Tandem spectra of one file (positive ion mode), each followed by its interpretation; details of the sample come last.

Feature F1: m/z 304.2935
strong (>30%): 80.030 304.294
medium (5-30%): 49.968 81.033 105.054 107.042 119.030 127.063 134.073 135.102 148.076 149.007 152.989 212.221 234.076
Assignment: No formula scored well. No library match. It comes off at 368 s.

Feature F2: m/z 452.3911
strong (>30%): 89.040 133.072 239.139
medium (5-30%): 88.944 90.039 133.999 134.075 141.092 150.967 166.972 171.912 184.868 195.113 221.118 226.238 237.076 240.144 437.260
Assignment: By mass alone: 141.092 C8H13O2+. No formula scored well. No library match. It comes off at 398 s.

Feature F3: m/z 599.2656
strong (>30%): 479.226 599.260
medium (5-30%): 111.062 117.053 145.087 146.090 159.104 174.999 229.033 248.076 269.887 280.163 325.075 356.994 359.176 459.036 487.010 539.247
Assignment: Losses from the precursor: C2H4O2 to 539.247. No formula scored well. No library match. It comes off at 267 s.

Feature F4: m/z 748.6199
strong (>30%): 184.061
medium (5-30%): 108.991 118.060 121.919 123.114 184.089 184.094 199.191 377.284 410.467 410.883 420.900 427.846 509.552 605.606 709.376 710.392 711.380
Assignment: Tentative composition C42H87NO7P+. Estimated probability 0.56. It comes off at 462 s.
Peaks:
184.061: C8H10NO4+

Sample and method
Sample origin: Homo sapiens
Mass spectrometer: maXis
Study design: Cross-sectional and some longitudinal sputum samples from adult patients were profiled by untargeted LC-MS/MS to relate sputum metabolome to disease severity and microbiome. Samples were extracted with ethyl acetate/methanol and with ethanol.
Material: mouth rinse
Method: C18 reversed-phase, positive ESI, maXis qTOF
Project: Cross Sectional CF Sputum Samples
Keywords: cystic fibrosis, sputum
Accession: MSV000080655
